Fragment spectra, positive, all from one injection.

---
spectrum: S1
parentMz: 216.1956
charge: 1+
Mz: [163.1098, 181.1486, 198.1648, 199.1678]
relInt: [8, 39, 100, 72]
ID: Tentative composition C12H26NO2+. Some main peaks are unassigned, so the spectrum may be mixed. Observed at 5.5 min.

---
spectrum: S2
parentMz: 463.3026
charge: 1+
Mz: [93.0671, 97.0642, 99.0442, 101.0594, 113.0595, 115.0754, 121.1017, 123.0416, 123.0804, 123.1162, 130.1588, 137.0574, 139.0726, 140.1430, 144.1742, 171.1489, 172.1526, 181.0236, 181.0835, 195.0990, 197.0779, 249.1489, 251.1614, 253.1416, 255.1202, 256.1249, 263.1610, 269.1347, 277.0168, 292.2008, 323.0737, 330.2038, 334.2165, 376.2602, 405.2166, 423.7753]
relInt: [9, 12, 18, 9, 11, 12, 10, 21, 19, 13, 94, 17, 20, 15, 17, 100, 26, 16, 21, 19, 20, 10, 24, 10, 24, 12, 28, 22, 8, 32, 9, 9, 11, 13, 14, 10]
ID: Low-mass fragments fit 144.1742 C9H22N+, 140.1430 C9H18N+, 130.1588 C8H20N+, 121.1017 C9H13+. No confident formula. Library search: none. Observed at 5.5 min.

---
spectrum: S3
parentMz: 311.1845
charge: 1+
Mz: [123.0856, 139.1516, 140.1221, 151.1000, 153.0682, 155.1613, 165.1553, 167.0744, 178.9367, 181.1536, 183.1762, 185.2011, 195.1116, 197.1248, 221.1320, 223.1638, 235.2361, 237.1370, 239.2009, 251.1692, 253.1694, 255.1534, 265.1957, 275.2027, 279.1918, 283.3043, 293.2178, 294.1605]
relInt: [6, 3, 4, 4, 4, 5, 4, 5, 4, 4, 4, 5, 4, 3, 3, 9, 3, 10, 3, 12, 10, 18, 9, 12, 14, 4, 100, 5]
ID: Tentative composition C17H27O5+. The call may need more than this one scan. Some main peaks are unassigned, so the spectrum may be mixed. Observed at 5.6 min.

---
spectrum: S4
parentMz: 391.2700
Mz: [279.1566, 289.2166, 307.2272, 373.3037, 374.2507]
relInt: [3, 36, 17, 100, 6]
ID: Composition C21H35N4O3+; not identified further. This scan alone may not settle the call. Some main peaks are unassigned, so the spectrum may be mixed. Observed at 5.9 min.

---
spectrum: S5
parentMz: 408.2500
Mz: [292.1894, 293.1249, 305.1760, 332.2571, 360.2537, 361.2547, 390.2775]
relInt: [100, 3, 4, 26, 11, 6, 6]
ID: Candidate ion formulas, none certain: C26H34NO3+ 0.17. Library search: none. Observed at 6.0 min.

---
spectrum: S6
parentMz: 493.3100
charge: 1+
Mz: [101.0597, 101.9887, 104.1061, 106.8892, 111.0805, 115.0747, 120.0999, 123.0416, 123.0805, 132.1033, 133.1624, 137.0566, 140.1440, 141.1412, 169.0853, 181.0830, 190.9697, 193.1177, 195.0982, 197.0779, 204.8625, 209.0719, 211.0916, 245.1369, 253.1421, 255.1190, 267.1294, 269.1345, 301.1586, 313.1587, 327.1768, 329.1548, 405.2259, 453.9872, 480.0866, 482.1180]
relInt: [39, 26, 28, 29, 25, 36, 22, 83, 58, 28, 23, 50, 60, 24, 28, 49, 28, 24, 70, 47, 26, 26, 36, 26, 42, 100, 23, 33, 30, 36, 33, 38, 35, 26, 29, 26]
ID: Low-mass fragments fit 140.1440 C9H18N+, 104.1061 C5H14NO+. No confident formula. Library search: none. Observed at 5.2 min.

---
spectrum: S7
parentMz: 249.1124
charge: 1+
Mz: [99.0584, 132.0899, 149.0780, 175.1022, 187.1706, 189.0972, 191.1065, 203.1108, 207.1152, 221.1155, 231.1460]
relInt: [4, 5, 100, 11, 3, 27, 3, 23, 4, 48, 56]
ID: Composition C14H17O4+; not identified further. This scan alone may not settle the call. Some main peaks are unassigned, so the spectrum may be mixed. Observed at 5.7 min.

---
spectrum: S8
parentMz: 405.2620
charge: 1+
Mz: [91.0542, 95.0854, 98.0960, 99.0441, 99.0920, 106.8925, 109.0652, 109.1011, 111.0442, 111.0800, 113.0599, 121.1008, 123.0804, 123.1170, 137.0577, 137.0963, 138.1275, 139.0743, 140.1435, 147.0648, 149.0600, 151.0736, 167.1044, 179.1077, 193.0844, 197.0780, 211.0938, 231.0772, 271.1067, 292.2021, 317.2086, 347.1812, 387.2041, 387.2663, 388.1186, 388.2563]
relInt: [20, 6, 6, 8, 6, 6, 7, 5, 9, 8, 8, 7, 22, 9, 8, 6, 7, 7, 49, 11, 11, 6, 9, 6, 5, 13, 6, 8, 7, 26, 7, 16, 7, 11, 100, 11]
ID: Low-mass fragments fit 140.1435 C9H18N+, 138.1275 C9H16N+, 123.1170 C9H15+, 109.1011 C8H13+, 99.0920 C5H11N2+, 98.0960 C6H12N+, 95.0854 C7H11+, 91.0542 C7H7+. No confident formula. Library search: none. Observed at 5.8 min.

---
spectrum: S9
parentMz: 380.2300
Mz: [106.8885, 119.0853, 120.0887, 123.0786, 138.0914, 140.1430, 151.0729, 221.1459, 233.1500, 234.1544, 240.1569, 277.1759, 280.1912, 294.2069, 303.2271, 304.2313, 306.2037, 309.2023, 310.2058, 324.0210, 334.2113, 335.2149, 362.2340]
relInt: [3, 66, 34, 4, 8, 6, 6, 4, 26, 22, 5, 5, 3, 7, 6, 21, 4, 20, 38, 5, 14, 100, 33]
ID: Low-mass fragments fit 140.1430 C9H18N+, 119.0853 C9H11+. No confident formula. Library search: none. Observed at 6.0 min.

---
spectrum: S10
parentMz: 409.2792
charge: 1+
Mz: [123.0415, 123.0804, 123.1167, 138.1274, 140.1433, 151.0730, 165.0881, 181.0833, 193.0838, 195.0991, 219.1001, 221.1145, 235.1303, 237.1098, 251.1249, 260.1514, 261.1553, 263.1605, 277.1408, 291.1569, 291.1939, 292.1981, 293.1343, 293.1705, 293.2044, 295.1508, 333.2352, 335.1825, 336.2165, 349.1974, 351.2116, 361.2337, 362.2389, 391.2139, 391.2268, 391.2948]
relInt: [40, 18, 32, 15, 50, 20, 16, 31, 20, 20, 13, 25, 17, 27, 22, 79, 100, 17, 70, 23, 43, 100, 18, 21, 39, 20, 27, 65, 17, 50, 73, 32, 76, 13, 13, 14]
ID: Tentative composition C21H37N4O4+. This ion alone may not settle the call. Observed at 5.9 min.

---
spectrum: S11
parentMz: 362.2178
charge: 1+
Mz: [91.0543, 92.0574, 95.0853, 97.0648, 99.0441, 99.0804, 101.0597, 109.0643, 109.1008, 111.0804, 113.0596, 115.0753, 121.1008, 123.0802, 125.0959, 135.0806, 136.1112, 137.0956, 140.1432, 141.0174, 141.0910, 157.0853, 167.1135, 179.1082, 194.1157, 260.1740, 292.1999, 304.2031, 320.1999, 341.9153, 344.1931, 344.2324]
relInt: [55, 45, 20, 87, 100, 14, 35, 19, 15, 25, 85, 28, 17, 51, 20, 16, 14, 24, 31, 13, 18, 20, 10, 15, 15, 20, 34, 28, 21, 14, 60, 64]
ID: Assigned ions: 113.0596 C6H9O2+, 99.0441 C5H7O2+, 97.0648 C6H9O+. Tentative composition C17H32NO7+. Observed at 5.7 min.

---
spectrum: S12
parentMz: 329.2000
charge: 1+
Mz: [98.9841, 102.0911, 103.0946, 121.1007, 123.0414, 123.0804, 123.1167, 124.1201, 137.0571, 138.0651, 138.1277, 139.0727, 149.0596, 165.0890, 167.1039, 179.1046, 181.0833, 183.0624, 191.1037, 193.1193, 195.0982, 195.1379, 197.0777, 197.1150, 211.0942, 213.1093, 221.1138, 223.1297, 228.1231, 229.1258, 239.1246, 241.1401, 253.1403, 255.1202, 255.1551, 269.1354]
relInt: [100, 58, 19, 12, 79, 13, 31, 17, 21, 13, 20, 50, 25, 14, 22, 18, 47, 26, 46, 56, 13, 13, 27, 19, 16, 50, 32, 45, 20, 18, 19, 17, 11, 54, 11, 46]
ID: Low-mass fragments fit 138.1277 C9H16N+, 123.1167 C9H15+. No confident formula. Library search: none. Observed at 5.8 min.

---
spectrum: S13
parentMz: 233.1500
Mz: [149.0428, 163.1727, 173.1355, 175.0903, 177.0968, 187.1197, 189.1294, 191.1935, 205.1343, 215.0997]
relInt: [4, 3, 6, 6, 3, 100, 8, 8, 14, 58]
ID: Tentative composition C13H22NaO2+. This ion alone may not settle the call. Some main peaks are unassigned, so the spectrum may be mixed. Observed at 5.9 min.

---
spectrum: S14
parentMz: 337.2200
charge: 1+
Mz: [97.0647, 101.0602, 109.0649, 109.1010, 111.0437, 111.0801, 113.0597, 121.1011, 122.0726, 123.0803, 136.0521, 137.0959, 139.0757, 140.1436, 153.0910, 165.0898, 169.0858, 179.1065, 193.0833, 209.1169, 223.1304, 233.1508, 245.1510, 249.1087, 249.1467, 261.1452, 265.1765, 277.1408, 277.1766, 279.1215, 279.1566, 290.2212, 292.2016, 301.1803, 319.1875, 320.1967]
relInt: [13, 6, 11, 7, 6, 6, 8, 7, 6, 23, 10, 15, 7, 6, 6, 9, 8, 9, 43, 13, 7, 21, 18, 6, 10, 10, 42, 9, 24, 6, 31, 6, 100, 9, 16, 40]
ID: Candidate ion formulas, none certain: C17H29N4O3+ 0.59. If right, neutral C17H28N4O3, [M+H]+. If C17H29N4O3+: fragment formulas: 320.1967 C17H26N3O3+, 292.2016 C16H26N3O2+, 123.0803 C8H11O+. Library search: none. Observed at 5.3 min.

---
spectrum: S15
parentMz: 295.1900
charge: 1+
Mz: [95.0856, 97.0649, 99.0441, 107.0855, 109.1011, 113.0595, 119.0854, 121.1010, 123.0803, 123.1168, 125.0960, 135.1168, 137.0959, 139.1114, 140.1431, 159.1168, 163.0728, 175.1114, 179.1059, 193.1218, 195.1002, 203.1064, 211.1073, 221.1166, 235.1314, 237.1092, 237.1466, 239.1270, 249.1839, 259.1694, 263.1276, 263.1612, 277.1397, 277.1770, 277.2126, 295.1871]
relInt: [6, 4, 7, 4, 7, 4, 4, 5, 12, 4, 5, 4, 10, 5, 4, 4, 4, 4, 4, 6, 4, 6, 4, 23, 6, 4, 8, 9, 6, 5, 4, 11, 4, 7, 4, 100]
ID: Precursor loses 2 H2O to 259.1694, CH2O2 to 249.1839, C4H8 to 239.1270. Low-mass fragments fit 159.1168 C12H15+, 140.1431 C9H18N+, 135.1168 C10H15+, 121.1010 C9H13+, 119.0854 C9H11+, 109.1011 C8H13+, 107.0855 C8H11+, 95.0856 C7H11+. No confident formula. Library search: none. Observed at 5.6 min.

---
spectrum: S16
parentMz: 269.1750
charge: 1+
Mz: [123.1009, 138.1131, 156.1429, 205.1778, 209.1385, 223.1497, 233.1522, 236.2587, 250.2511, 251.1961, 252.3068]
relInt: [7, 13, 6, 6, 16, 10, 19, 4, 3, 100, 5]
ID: Composition C15H25O4+; not identified further. This scan alone may not settle the call. Some main peaks are unassigned, so the spectrum may be mixed. Observed at 5.3 min.

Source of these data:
Organism: Homo sapiens
Mass spectrometer: LTQ Orbitrap Velos
This injection: treatment: mock infection (control); method: lipidomics LC-MS/MS, HSST3 column, positive mode; material: primary lung fibroblasts; time: 24 h
Data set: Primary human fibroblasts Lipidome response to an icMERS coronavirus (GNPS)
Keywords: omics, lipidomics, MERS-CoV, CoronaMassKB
